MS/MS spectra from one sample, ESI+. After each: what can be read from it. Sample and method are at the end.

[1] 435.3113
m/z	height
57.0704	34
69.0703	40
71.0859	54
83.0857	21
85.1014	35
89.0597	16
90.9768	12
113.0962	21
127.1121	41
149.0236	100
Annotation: Ion C26H43O5+, likely [M+H]+ of C26H42O5; structure open. Confidence 0.77. Eluted at 407 s.
Assigned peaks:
m/z 57.0704 C4H9+
m/z 69.0703 C5H9+
m/z 71.0859 C5H11+
m/z 83.0857 C6H11+
m/z 85.1014 C6H13+
m/z 113.0962 C7H13O+
m/z 127.1121 C8H15O+
m/z 149.0236 C8H5O3+

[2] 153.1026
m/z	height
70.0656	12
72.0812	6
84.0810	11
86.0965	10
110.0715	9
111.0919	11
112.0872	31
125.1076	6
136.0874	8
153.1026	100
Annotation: Best ion formula, uncertain: C8H13N2O+. Confidence 0.59. Eluted at 424 s.
Assigned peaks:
m/z 70.0656 C4H8N+ loss of C4H5NO
m/z 72.0812 C4H10N+ loss of C4H3NO
m/z 84.0810 C5H10N+ loss of C3H3NO
m/z 86.0965 C5H12N+ loss of C3HNO
m/z 111.0919 C6H11N2+ loss of C2H2O
m/z 125.1076 C7H13N2+ loss of CO
m/z 153.1026 precursor

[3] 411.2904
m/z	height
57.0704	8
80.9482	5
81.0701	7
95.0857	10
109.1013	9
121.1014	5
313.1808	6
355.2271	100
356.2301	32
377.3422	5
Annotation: Best ion formula, uncertain: C27H39O3+. Confidence 0.70. Eluted at 436 s.
Assigned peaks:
m/z 57.0704 C4H9+
m/z 81.0701 C6H9+
m/z 95.0857 C7H11+
m/z 109.1013 C8H13+
m/z 121.1014 C9H13+
m/z 313.1808 C20H25O3+ loss of C7H14
m/z 355.2271 C23H31O3+ loss of C4H8

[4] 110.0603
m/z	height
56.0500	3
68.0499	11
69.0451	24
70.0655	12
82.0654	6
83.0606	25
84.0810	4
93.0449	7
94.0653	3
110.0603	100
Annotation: The ion is C6H8NO+. Eluted at 423 s.

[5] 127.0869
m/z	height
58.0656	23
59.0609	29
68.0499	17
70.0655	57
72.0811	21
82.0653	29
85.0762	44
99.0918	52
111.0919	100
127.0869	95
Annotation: Ion C6H11N2O+, likely [M+H]+ of C6H10N2O; structure open. Confidence 0.80. Eluted at 423 s.
Assigned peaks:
m/z 58.0656 C3H8N+ loss of C3H3NO
m/z 59.0609 C2H7N2+ loss of C4H4O
m/z 68.0499 C4H6N+ loss of C2H5NO
m/z 70.0655 C4H8N+ loss of C2H3NO
m/z 72.0811 C4H10N+ loss of C2HNO
m/z 82.0653 C5H8N+ loss of CH3NO
m/z 85.0762 C4H9N2+ loss of C2H2O
m/z 99.0918 C5H11N2+ loss of CO
m/z 127.0869 precursor

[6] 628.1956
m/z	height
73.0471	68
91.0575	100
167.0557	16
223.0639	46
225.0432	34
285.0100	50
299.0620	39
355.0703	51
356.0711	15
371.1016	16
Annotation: Reads as siloxane background ion. Confidence 0.95. Eluted at 438 s.

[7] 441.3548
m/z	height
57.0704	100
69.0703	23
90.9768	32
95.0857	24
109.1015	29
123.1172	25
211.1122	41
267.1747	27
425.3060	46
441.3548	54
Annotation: Tentatively CCCCCCCCCCCCOCC(C)OCC(C)OCC(C)OCC(C)O or a related isomer (C24H50O5, [M+Na]+). This ion alone may not settle the call. Confidence 0.51. Eluted at 437 s.
Assigned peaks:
m/z 57.0704 C4H9+
m/z 69.0703 C5H9+
m/z 95.0857 C7H11+
m/z 109.1015 C8H13+
m/z 123.1172 C9H15+
m/z 441.3548 precursor

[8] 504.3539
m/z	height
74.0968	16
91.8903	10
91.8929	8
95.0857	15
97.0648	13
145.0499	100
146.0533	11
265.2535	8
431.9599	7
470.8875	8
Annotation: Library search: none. Formula: undetermined. Small ions: 145.0499 C6H9O4+, 97.0648 C6H9O+, 95.0857 C7H11+, 74.0968 C4H12N+. Eluted at 424 s.

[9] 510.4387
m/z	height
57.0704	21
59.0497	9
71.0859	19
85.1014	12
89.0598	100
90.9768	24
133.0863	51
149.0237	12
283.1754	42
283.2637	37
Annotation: Tentatively CCCCCCCCCCCCCCCOCCOCCOCCOCCOCCOCCO or a related isomer (C27H56O7, [M+NH4]+). Likely class: Organooxygen compounds. This scan alone may not settle the call. Confidence 0.52. Eluted at 414 s.
Ranked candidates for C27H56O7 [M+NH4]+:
CCCCCCCCCCCCCCCOCCOCCOCCOCCOCCOCCO (0.52)
none of these (0.48)
Assigned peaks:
m/z 57.0704 C4H9+
m/z 59.0497 C3H7O+
m/z 71.0859 C5H11+
m/z 85.1014 C6H13+
m/z 283.1754 C12H27O7+

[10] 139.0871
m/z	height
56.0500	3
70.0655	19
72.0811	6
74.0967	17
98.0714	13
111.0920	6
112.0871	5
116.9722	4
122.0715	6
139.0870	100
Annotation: Ion C7H11N2O+, likely [M+H]+ of C7H10N2O; structure open. Confidence 0.79. Eluted at 423 s.
Assigned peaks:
m/z 56.0500 C3H6N+ loss of C4H5NO
m/z 70.0655 C4H8N+ loss of C3H3NO
m/z 72.0811 C4H10N+ loss of C3HNO
m/z 111.0920 C6H11N2+ loss of CO
m/z 139.0870 precursor

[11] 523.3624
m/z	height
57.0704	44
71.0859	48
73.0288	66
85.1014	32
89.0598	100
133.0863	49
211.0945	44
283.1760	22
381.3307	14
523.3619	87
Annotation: Best ion formula, uncertain: C28H52NaO7+. Eluted at 423 s.
Assigned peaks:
m/z 57.0704 C4H9+
m/z 71.0859 C5H11+
m/z 73.0288 C3H5O2+
m/z 85.1014 C6H13+
m/z 211.0945 C9H16NaO4+
m/z 283.1760 C12H27O7+
m/z 523.3619 precursor

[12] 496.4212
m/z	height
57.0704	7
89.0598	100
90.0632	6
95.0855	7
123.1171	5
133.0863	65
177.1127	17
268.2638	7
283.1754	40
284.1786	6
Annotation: Best ion formula, uncertain: C26H58NO7+. Confidence 0.67. Eluted at 418 s.
Ranked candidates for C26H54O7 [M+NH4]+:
3,6,9,12,15,18-Hexaoxadotriacontan-1-ol, CCCCCCCCCCCCCCOCCOCCOCCOCCOCCOCCO (0.41)
none of these (0.59)
Assigned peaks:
m/z 57.0704 C4H9+
m/z 95.0855 C7H11+
m/z 123.1171 C9H15+
m/z 268.2638 C17H34NO+
m/z 283.1754 C12H27O7+

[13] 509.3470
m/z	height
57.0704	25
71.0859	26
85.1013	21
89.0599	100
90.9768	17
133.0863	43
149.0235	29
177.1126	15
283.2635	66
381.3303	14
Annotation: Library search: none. Tentative formulas, best first: C29H49O7+ (score 0.59, explains 80%). Under C29H49O7+: fragment formulas: 283.2635 C18H35O2+, 149.0235 C8H5O3+, 85.1013 C6H13+, 71.0859 C5H11+, 57.0704 C4H9+. Eluted at 419 s.

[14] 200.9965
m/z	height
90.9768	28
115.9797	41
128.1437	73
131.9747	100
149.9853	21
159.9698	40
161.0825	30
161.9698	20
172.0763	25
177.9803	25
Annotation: Likely iron adduct ion: FeC5H9N2O3+. Confidence 0.57. Eluted at 429 s.

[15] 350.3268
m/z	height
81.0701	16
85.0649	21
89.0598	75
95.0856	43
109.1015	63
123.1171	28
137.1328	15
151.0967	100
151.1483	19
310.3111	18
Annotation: Tentatively 2-[2-(2-tridecoxyethoxy)ethoxy]ethanol, CCCCCCCCCCCCCOCCOCCOCCO or a related isomer (C19H40O4, [M+NH4]+). Confidence 0.51. Eluted at 417 s.
Ranked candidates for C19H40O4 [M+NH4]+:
2-[2-(2-tridecoxyethoxy)ethoxy]ethanol, CCCCCCCCCCCCCOCCOCCOCCO (0.38)
2-[2-(2-tridecan-2-yloxyethoxy)ethoxy]ethanol, CCCCCCCCCCCC(C)OCCOCCOCCO (0.05)
2-[2-[2-(11-methyldodecoxy)ethoxy]ethoxy]ethanol, CC(C)CCCCCCCCCCOCCOCCOCCO (0.04)
none of these (0.53)
Assigned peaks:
m/z 81.0701 C6H9+
m/z 85.0649 C5H9O+
m/z 95.0856 C7H11+
m/z 109.1015 C8H13+
m/z 123.1171 C9H15+
m/z 137.1328 C10H17+
m/z 151.0967 C6H15O4+ loss of C13H29N
m/z 151.1483 C11H19+ loss of C8H25NO4

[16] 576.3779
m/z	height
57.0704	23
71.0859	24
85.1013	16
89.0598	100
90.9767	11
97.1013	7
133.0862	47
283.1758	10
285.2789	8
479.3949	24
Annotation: Tentatively CCCCCCCCCCCCCCOCCOCCOCCOCCOCCOCCOS(=O)(=O)O or a related isomer (C26H54O10S, [M+NH4]+). Confidence 0.57. Eluted at 416 s.
Ranked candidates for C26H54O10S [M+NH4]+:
CCCCCCCCCCCCCCOCCOCCOCCOCCOCCOCCOS(=O)(=O)O (0.57)
none of these (0.43)
Assigned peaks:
m/z 57.0704 C4H9+
m/z 71.0859 C5H11+
m/z 85.1013 C6H13+
m/z 89.0598 C4H9O2+
m/z 97.1013 C7H13+
m/z 133.0862 C6H13O3+
m/z 283.1758 C12H27O7+
m/z 285.2789 C18H37O2+
m/z 479.3949 C26H55O7+ loss of H3NO3S

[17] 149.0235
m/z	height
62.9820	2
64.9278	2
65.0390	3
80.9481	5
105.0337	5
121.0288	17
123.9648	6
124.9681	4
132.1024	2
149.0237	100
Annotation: The ion is C8H5O3+. Eluted at 405 s.

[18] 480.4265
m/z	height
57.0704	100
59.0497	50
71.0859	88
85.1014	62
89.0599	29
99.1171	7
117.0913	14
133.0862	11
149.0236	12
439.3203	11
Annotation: Tentatively CCCCCCCCCCCCCOCC(C)OCC(C)OCC(C)OCCOCCO or a related isomer (C26H54O6, [M+NH4]+). Confidence 0.51. Eluted at 433 s.
Ranked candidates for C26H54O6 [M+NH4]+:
CCCCCCCCCCCCCOCC(C)OCC(C)OCC(C)OCCOCCO (0.35)
CCCCCCCCCCCCCCOCC(C)OCC(C)OCCOCCOCCO (0.05)
none of these (0.60)
Assigned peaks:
m/z 57.0704 C4H9+
m/z 59.0497 C3H7O+
m/z 71.0859 C5H11+
m/z 85.1014 C6H13+
m/z 99.1171 C7H15+
m/z 117.0913 C6H13O2+

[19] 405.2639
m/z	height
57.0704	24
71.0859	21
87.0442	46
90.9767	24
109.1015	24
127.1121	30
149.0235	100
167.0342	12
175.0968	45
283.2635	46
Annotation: Ion C24H37O5+, likely [M+H]+ of C24H36O5; structure open. Confidence 0.81. Eluted at 414 s.
Assigned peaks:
m/z 57.0704 C4H9+
m/z 71.0859 C5H11+
m/z 87.0442 C4H7O2+
m/z 109.1015 C8H13+
m/z 127.1121 C8H15O+
m/z 149.0235 C8H5O3+
m/z 167.0342 C8H7O4+
m/z 175.0968 C8H15O4+

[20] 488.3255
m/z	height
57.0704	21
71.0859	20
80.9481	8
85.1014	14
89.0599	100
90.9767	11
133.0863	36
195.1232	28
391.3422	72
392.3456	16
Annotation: Likely CCCCCCCCCCCCCCOCCOCCOCCOCCOS(=O)(=O)O or a close isomer (C22H46O8S, [M+NH4]+). Confidence 0.72. Eluted at 409 s.
Ranked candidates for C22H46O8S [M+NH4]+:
CCCCCCCCCCCCCCOCCOCCOCCOCCOS(=O)(=O)O (0.72)
none of these (0.28)
Assigned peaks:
m/z 57.0704 C4H9+
m/z 71.0859 C5H11+
m/z 85.1014 C6H13+
m/z 89.0599 C4H9O2+
m/z 133.0863 C6H13O3+
m/z 195.1232 C8H19O5+
m/z 391.3422 C22H47O5+ loss of H3NO3S

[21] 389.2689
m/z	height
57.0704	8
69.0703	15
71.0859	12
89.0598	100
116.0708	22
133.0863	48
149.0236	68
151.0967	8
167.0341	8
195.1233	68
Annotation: Best ion formula, uncertain: C24H37O4+. Confidence 0.57. Eluted at 397 s.
Assigned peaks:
m/z 57.0704 C4H9+
m/z 69.0703 C5H9+
m/z 71.0859 C5H11+
m/z 149.0236 C8H5O3+
m/z 151.0967 C6H15O4+
m/z 167.0341 C8H7O4+

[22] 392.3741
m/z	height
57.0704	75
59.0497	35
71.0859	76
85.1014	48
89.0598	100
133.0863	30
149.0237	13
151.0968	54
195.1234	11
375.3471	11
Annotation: Tentatively 1-[2-[2-(2-butoxyethoxy)ethoxy]ethoxy]dodecane, CCCCCCCCCCCCOCCOCCOCCOCCCC or a related isomer (C22H46O4, [M+NH4]+). Confidence 0.63. Eluted at 438 s.
Ranked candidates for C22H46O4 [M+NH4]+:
1-[2-[2-(2-butoxyethoxy)ethoxy]ethoxy]dodecane, CCCCCCCCCCCCOCCOCCOCCOCCCC (0.63)
none of these (0.37)
Assigned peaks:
m/z 57.0704 C4H9+
m/z 59.0497 C3H7O+
m/z 71.0859 C5H11+
m/z 85.1014 C6H13+
m/z 151.0968 C6H15O4+
m/z 375.3471 C22H47O4+ loss of NH3

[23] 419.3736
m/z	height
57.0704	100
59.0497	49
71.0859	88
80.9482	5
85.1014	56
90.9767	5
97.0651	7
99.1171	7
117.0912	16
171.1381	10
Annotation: Tentatively CCCCCCCCCCCCOCC(C)OCC(C)OCC(C)OCC(C)O or a related isomer (C24H50O5, [M+H]+). Confidence 0.53. Eluted at 435 s.
Ranked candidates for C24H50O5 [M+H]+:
CCCCCCCCCCCCOCC(C)OCC(C)OCC(C)OCC(C)O (0.53)
2-[2-[2-(2-dodecoxypropoxy)propoxy]propoxy]propan-1-ol, CCCCCCCCCCCCOC(C)COC(C)COC(C)COC(C)CO (0.20)
none of these (0.27)
Assigned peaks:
m/z 57.0704 C4H9+
m/z 59.0497 C3H7O+
m/z 71.0859 C5H11+
m/z 85.1014 C6H13+
m/z 97.0651 C6H9O+
m/z 99.1171 C7H15+
m/z 117.0912 C6H13O2+
m/z 171.1381 C10H19O2+

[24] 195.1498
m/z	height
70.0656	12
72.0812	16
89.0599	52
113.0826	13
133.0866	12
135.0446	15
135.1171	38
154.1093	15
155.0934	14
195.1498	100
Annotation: Best ion formula, uncertain: C11H19N2O+. This spectrum alone may not be enough to confirm it. Eluted at 424 s.

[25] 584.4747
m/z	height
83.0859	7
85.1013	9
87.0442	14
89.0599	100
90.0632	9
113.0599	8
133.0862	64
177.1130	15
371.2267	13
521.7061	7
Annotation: Tentatively CCCCCCCCCCCCCCOCCOCCOCCOCCOCCOCCOCCOCCO or a related isomer (C30H62O9, [M+NH4]+). Likely class: Organooxygen compounds. Confidence 0.57. Eluted at 421 s.
Ranked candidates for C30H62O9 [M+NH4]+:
CCCCCCCCCCCCCCOCCOCCOCCOCCOCCOCCOCCOCCO (0.57)
none of these (0.43)
Assigned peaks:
m/z 83.0859 C6H11+
m/z 85.1013 C6H13+
m/z 87.0442 C4H7O2+
m/z 89.0599 C4H9O2+
m/z 113.0599 C6H9O2+
m/z 133.0862 C6H13O3+
m/z 177.1130 C8H17O4+

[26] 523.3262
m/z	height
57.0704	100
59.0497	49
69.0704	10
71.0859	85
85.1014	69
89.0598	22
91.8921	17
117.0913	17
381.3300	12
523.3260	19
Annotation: Ion C27H48NaO8+, likely [M+Na]+ of C27H48O8; structure open. This scan alone may not settle the call. Confidence 0.87. Eluted at 428 s.
Ranked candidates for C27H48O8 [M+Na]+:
2,3-diacetyloxypropyl 12-acetyloxyoctadecanoate, CCCCCCC(CCCCCCCCCCC(=O)OCC(COC(C)=O)OC(C)=O)OC(C)=O (0.14)
CCCCCCCC(CCCCCCCCCC(=O)OCC(COC(C)=O)OC(C)=O)OC(C)=O (0.07)
2,3-diacetyloxypropyl 3-acetyloxyoctadecanoate, CCCCCCCCCCCCCCCC(CC(=O)OCC(COC(C)=O)OC(C)=O)OC(C)=O (0.04)
1,3-diacetyloxypropan-2-yl 12-acetyloxyoctadecanoate, CCCCCCC(CCCCCCCCCCC(=O)OC(COC(C)=O)COC(C)=O)OC(C)=O (0.04)
1,3-diacetyloxypropan-2-yl 9-acetyloxyoctadecanoate, CCCCCCCCCC(CCCCCCCC(=O)OC(COC(C)=O)COC(C)=O)OC(C)=O (0.03)
none of these (0.68)
Assigned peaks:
m/z 57.0704 C4H9+
m/z 59.0497 C3H7O+
m/z 69.0704 C5H9+
m/z 71.0859 C5H11+
m/z 85.1014 C6H13+
m/z 117.0913 C6H13O2+
m/z 523.3260 precursor

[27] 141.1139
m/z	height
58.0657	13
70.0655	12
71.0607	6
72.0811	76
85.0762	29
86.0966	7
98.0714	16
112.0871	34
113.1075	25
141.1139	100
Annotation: [M+H]+ of C6H12N4; best candidate, uncertain: Methenamine, C1N2CN3CN1CN(C2)C3. Confidence 0.61. Eluted at 422 s.
Ranked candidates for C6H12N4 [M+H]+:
Methenamine, C1N2CN3CN1CN(C2)C3 (0.61)
C=NCN(CN=C)CN=C (0.06)
1,2,3,4,5,6,7,8-octahydropyrazino[2,3-b]pyrazine, C1CNC2=C(N1)NCCN2 (0.06)
2-imidazolidin-2-ylideneimidazolidine, C1CNC(=C2NCCN2)N1 (0.04)
none of these (0.23)
Assigned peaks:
m/z 58.0657 C3H8N+ loss of C3H5N3
m/z 70.0655 C4H8N+ loss of C2H5N3
m/z 71.0607 C3H7N2+ loss of C3H6N2
m/z 72.0811 C4H10N+ loss of C2H3N3
m/z 85.0762 C4H9N2+ loss of C2H4N2
m/z 86.0966 C5H12N+ loss of CHN3
m/z 98.0714 C4H8N3+ loss of C2H5N
m/z 112.0871 C5H10N3+ loss of CH3N
m/z 141.1139 precursor

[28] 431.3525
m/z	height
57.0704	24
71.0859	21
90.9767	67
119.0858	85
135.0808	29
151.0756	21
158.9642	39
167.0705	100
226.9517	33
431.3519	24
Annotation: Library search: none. Formula: undetermined. Small ions: 135.0808 C9H11O+, 119.0858 C9H11+, 71.0859 C5H11+, 57.0704 C4H9+. Eluted at 415 s.

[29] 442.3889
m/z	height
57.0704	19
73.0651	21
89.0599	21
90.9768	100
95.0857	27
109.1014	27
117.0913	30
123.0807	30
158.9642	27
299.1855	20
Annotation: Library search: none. Formula: undetermined. Small ions: 117.0913 C6H13O2+, 109.1014 C8H13+, 95.0857 C7H11+, 89.0599 C4H9O2+, 73.0651 C4H9O+, 57.0704 C4H9+. Possible markers: 89.0599 (polyethylene glycol unit). Eluted at 400 s.

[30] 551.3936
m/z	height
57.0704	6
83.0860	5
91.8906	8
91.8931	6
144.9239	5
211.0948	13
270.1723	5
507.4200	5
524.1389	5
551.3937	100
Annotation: The ion is C30H56NaO7+. This ion alone may not settle the call. Eluted at 447 s.

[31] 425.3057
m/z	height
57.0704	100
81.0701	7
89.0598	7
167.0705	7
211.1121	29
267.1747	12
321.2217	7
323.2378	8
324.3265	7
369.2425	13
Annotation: Ion C28H41O3+, likely [M+H]+ of C28H40O3; structure open. Confidence 0.81. Eluted at 438 s.
Assigned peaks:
m/z 57.0704 C4H9+
m/z 81.0701 C6H9+
m/z 167.0705 C9H11O3+
m/z 211.1121 C15H15O+
m/z 267.1747 C19H23O+ loss of C9H18O2
m/z 321.2217 C23H29O+ loss of C5H12O2
m/z 323.2378 C23H31O+ loss of C5H10O2
m/z 369.2425 C24H33O3+ loss of C4H8

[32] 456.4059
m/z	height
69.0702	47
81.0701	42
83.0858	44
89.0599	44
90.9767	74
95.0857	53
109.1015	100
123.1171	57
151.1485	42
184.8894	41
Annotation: Best ion formula, uncertain: C27H54NO4+. This scan alone may not settle the call. Confidence 0.88. Eluted at 402 s.
Assigned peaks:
m/z 69.0702 C5H9+
m/z 81.0701 C6H9+
m/z 83.0858 C6H11+
m/z 95.0857 C7H11+
m/z 109.1015 C8H13+
m/z 123.1171 C9H15+
m/z 151.1485 C11H19+

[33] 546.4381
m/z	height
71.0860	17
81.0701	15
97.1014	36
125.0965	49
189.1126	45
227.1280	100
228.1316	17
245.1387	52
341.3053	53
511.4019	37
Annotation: Ion C30H60NO7+, likely [M+NH4]+ of C30H56O7; structure open. Likely class: Glycerolipids. Confidence 0.99. Eluted at 447 s.
Assigned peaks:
m/z 71.0860 C5H11+
m/z 81.0701 C6H9+
m/z 97.1014 C7H13+
m/z 125.0965 C8H13O+
m/z 189.1126 C9H17O4+
m/z 227.1280 C12H19O4+
m/z 245.1387 C12H21O5+
m/z 341.3053 C21H41O3+
m/z 511.4019 C30H55O6+ loss of H2O + NH3

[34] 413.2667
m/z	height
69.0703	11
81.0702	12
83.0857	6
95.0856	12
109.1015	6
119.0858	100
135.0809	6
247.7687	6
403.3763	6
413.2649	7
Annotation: Best ion formula, uncertain: C24H38NaO4+. This scan alone may not settle the call. Confidence 0.78. Eluted at 451 s.
Ranked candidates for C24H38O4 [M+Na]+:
Diisooctyl phthalate, CC(C)CCCCCOC(=O)c1ccccc1C(=O)OCCCCCC(C)C (0.19)
Dioctyl Phthalate, CCCCCCCCOC(=O)c1ccccc1C(=O)OCCCCCCCC (0.04)
none of these (0.77)
Assigned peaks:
m/z 69.0703 C5H9+
m/z 81.0702 C6H9+
m/z 83.0857 C6H11+
m/z 95.0856 C7H11+
m/z 109.1015 C8H13+
m/z 119.0858 C9H11+
m/z 135.0809 C9H11O+
m/z 413.2649 precursor

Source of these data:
Instrument: Q Exactive
Study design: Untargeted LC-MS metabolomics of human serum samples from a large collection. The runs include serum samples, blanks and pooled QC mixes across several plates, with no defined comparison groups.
Run type: blank
Project: U19 T1000 Serum Untargeted Metabolomics
Repository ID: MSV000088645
